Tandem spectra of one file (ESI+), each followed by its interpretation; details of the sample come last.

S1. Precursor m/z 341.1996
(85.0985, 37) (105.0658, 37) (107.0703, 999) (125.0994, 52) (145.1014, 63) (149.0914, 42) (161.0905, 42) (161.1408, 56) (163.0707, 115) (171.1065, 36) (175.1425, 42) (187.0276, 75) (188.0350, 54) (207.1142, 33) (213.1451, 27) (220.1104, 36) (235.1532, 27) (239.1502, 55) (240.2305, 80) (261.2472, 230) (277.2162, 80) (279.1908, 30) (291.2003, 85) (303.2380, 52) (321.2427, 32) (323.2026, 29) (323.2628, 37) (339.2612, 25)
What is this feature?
[M+H]+ of C15H32O6S; a weak lead is 2-(2-undecoxyethoxy)ethyl hydrogen sulfate, CCCCCCCCCCCOCCOCCOS(=O)(=O)O or something close to it. Likely class: Organic sulfuric acids and derivatives. A better scan would help confirm this. Confidence 0.54. Eluted at 5.4 min.
Annotated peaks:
- 107.0703 C4H11O3+
- 145.1014 C11H13+ loss of C4H20O6S
- 187.0276 C4H11O6S+ loss of C11H22
- 239.1502 C10H23O6+ loss of C5H10S
Structure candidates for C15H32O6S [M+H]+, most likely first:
- 2-(2-undecoxyethoxy)ethyl hydrogen sulfate, CCCCCCCCCCCOCCOCCOS(=O)(=O)O, p=0.54
- something else, p=0.46

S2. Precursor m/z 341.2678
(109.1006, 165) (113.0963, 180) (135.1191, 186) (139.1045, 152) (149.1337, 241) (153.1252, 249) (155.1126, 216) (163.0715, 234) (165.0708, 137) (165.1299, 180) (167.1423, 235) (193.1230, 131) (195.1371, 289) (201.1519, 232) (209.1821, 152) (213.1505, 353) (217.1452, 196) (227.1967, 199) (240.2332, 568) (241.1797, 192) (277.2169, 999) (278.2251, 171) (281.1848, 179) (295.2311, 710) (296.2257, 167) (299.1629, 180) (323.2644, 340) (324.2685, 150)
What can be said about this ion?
Ion formula probably C20H37O4+. Some main peaks are unassigned, so the spectrum may be mixed. Eluted at 5.1 min.

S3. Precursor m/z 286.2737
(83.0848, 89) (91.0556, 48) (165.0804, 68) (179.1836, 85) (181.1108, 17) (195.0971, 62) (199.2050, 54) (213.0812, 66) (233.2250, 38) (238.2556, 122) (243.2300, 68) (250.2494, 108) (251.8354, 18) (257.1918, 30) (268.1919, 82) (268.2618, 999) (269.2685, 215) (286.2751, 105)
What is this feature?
Ion C17H36NO2+, likely [M+H]+ of C17H35NO2; structure open. A better scan would help confirm this. Confidence 0.88. Eluted at 5.3 min.
Annotated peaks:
- 83.0848 C6H11+
- 199.2050 C13H27O+ loss of C4H9NO
- 243.2300 C15H31O2+ loss of C2H5N
- 268.2618 C17H34NO+ loss of H2O
- 286.2751 C17H36NO2+ precursor

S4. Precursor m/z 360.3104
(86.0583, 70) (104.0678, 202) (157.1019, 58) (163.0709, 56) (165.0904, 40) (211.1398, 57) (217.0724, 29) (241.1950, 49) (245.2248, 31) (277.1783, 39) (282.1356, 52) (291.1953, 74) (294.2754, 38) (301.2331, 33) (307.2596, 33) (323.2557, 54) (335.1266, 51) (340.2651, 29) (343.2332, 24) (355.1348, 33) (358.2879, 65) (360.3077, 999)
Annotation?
Ion formula probably C20H42NO4+. A better scan would help confirm this. Eluted at 5.2 min.

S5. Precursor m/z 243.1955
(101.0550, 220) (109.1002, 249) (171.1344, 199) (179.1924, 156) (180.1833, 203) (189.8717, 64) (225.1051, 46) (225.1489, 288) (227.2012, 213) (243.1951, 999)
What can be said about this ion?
Ion formula probably C14H27O3+. A better scan would help confirm this. Eluted at 5.4 min.

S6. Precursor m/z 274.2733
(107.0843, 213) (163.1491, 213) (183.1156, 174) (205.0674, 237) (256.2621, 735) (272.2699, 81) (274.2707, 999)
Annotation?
Neutral losses: H2O to 256.2621. Formula: undetermined. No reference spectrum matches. Eluted at 5.2 min.

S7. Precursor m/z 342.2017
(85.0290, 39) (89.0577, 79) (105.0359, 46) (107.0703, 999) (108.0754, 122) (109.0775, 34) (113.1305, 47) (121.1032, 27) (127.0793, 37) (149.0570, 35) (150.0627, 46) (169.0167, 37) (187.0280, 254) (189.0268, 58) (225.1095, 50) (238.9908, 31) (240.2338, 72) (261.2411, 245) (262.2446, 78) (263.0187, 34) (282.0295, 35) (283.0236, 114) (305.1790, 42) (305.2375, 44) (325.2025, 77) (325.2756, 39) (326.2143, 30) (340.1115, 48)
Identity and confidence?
Ion formula probably C15H33O6S+. The selected precursor is its M+1 isotope peak. Confidence 0.60. Eluted at 5.4 min.

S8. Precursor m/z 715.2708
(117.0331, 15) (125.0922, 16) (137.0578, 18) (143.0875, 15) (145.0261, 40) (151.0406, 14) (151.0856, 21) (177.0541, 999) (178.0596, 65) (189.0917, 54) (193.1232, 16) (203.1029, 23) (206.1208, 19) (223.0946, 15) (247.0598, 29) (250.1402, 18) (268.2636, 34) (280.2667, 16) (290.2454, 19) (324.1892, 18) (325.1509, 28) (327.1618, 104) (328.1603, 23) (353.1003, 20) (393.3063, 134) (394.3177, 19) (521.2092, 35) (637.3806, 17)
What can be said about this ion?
[M+H]+ of C40H42O12, probably COc1cc(C=CC(=O)OCC(Cc2ccc(O)c(OC)c2)C(COC(=O)C=Cc2ccc(O)c(OC)c2)Cc2ccc(O)c(OC)c2)ccc1O. Likely class: Dibenzylbutane lignans. Confidence 0.70. Eluted at 5.2 min.
Annotated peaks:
- 177.0541 C10H9O3+ feruloyl acylium
- 189.0917 C12H13O2+
- 327.1618 C13H27O9+
Structure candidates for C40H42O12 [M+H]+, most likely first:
- COc1cc(C=CC(=O)OCC(Cc2ccc(O)c(OC)c2)C(COC(=O)C=Cc2ccc(O)c(OC)c2)Cc2ccc(O)c(OC)c2)ccc1O, p=0.70
- COc1ccc(C=CC(=O)OCC(Cc2ccc(O)c(OC)c2)C(COC(=O)C=Cc2ccc(O)c(OC)c2)Cc2ccc(O)c(OC)c2)cc1O, p=0.04
- something else, p=0.26

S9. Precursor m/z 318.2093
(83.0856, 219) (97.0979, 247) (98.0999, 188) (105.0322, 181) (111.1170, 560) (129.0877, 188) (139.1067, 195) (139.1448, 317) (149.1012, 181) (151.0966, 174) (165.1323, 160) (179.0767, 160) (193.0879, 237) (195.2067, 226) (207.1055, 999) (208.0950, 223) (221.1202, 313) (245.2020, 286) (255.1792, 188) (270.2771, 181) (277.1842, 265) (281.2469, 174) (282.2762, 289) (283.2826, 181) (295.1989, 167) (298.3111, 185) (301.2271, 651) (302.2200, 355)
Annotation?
Ion formula probably C16H32NO3S+. A better scan would help confirm this. Eluted at 5.4 min.

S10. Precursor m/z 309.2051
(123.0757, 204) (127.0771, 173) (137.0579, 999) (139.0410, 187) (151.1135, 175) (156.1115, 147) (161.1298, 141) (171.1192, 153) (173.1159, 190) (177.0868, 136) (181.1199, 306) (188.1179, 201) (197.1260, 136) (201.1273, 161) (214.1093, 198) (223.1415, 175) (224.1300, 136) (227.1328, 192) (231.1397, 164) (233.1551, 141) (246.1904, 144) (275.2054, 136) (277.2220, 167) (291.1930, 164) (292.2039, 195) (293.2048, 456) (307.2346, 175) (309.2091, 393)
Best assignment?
The ion is C18H29O4+. A better scan would help confirm this. Some main peaks are unassigned, so the spectrum may be mixed. Eluted at 5.4 min.

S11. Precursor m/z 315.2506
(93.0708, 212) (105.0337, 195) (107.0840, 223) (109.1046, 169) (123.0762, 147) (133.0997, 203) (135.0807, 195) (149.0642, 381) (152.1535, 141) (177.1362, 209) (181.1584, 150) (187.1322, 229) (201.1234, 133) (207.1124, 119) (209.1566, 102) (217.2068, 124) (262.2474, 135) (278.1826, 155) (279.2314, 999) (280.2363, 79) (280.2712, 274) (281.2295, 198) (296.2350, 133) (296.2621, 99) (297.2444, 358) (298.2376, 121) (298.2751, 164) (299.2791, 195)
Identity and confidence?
Ion formula probably C18H35O4+. A better scan would help confirm this. Eluted at 5.2 min.

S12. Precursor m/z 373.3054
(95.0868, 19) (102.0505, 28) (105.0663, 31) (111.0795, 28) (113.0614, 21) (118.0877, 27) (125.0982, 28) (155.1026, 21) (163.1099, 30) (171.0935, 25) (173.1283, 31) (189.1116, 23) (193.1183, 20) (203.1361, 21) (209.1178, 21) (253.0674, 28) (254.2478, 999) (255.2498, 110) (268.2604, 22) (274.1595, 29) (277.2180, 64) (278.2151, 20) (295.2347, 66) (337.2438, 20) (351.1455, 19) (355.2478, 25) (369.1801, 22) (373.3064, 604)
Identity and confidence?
[M+H]+ of C20H40N2O4; a weak lead is CCCCCCCCCCCCCC(=O)NCCN(CCO)CC(=O)O or something close to it. Likely class: Carboxylic acids and derivatives. A better scan would help confirm this. Confidence 0.56. Eluted at 5.1 min.
Annotated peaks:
- 254.2478 C16H32NO+ loss of C4H9NO3
- 277.2180 C18H29O2+ loss of C2H12N2O2
- 373.3064 C20H41N2O4+ precursor
Structure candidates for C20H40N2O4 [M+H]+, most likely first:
- CCCCCCCCCCCCCC(=O)NCCN(CCO)CC(=O)O, p=0.56
- something else, p=0.44

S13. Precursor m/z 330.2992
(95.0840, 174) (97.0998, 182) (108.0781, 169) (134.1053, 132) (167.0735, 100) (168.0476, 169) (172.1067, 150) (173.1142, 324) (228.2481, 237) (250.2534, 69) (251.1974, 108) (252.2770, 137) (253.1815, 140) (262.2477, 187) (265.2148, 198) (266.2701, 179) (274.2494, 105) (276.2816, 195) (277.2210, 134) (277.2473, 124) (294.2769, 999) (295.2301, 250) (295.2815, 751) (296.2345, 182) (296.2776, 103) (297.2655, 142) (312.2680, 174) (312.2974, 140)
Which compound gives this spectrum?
Ion formula probably C19H40NO3+. Some main peaks are unassigned, so the spectrum may be mixed. Eluted at 5.1 min.

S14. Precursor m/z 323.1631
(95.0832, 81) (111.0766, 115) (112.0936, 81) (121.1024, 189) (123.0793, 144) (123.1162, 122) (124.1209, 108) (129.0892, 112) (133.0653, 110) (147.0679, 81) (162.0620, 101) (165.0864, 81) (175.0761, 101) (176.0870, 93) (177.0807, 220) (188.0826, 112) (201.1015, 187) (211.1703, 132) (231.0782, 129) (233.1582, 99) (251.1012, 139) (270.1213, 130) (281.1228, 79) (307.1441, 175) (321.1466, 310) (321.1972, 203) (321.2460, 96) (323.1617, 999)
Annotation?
Ion formula probably C19H24NaO3+. This ion alone may not settle the call. Eluted at 5.3 min.

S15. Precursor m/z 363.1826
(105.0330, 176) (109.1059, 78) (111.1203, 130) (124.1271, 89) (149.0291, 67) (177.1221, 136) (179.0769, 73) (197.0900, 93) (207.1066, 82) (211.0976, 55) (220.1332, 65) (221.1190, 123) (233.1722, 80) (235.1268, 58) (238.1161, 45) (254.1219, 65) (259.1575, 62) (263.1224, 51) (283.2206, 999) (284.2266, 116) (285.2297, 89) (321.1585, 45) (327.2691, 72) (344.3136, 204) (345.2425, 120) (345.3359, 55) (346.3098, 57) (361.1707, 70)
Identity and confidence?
Ion formula probably C15H32NaO6S+. A better scan would help confirm this. Some main peaks are unassigned, so the spectrum may be mixed. Eluted at 5.4 min.

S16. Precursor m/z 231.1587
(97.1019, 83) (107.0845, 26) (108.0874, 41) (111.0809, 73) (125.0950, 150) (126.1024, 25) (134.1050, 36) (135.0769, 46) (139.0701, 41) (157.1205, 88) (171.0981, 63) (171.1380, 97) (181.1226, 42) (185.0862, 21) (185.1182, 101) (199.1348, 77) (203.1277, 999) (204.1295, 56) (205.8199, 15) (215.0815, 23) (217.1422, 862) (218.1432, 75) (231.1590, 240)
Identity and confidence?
[M+H]+ of C12H22O4; best candidate, uncertain: 9-O-ethyl 1-O-methyl nonanedioate, CCOC(=O)CCCCCCCC(=O)OC. Likely class: Fatty Acyls. Confidence 0.63. Eluted at 5.3 min.
Annotated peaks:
- 97.1019 C7H13+ loss of C5H10O4
- 111.0809 C7H11O+ loss of C5H12O3
- 125.0950 C8H13O+ loss of C4H10O3
- 171.1380 C10H19O2+ loss of C2H4O2
- 181.1226 C11H17O2+ loss of CH6O2
- 185.1182 C10H17O3+ loss of C2H6O
- 203.1277 C10H19O4+ loss of C2H4
- 217.1422 C11H21O4+ loss of CH2
- 231.1590 C12H23O4+ precursor
Structure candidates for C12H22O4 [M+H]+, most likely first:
- 9-O-ethyl 1-O-methyl nonanedioate, CCOC(=O)CCCCCCCC(=O)OC, p=0.63
- something else, p=0.37

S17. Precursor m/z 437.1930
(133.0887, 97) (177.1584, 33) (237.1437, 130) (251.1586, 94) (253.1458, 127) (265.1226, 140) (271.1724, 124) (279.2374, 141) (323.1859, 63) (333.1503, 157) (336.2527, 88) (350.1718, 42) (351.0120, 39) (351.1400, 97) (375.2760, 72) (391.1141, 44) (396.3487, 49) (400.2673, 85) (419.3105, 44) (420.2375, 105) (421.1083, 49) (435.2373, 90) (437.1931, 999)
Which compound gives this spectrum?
Ion formula probably C24H30NaO6+. A better scan would help confirm this. Eluted at 5.2 min.

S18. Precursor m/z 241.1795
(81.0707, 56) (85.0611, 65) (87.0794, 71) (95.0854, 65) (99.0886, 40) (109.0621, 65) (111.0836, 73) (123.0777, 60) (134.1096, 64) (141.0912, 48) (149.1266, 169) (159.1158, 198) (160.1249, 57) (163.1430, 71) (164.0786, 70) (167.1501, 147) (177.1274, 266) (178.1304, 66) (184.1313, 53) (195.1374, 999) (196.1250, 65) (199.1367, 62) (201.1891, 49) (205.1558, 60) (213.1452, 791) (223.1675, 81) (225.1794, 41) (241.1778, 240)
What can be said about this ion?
Ion C14H25O3+, likely [M+H]+ of C14H24O3; structure open. Confidence 0.71. Eluted at 5.2 min.
Annotated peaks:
- 81.0707 C6H9+ loss of C8H16O3
- 87.0794 C5H11O+ loss of C9H14O2
- 95.0854 C7H11+ loss of C7H14O3
- 141.0912 C8H13O2+ loss of C6H12O
- 159.1158 C12H15+ loss of C2H10O3
- 177.1274 C12H17O+ loss of C2H8O2
- 195.1374 C12H19O2+ loss of C2H6O
- 223.1675 C14H23O2+ loss of H2O
- 241.1778 C14H25O3+ precursor

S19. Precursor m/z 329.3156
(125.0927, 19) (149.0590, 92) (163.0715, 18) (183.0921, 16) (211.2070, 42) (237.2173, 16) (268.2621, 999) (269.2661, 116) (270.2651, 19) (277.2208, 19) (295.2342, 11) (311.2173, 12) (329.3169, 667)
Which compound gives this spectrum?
Likely N,N-dimethyl-3-(tetradecanoylamino)propan-1-amine oxide, CCCCCCCCCCCCCC(=O)NCCC[N+](C)(C)[O-] or a close isomer (C19H40N2O2, [M+H]+). Confidence 0.74. Eluted at 5.5 min.
Annotated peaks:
- 211.2070 C14H27O+ loss of C5H14N2O
- 268.2621 C17H34NO+ loss of C2H7NO
- 329.3169 C19H41N2O2+ precursor
Structure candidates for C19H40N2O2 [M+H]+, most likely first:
- N,N-dimethyl-3-(tetradecanoylamino)propan-1-amine oxide, CCCCCCCCCCCCCC(=O)NCCC[N+](C)(C)[O-], p=0.74
- something else, p=0.26

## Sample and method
Organism or sample type: Homo sapiens
MS platform: maXis
Preparation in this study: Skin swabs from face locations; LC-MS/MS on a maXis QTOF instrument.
Material: facial skin swab
Treatment: Colgate facial cleanser
Time: day 1, 24 hours after first use
Dataset: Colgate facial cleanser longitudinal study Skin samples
Keywords: Facial cleanser, skin, temporal
Repository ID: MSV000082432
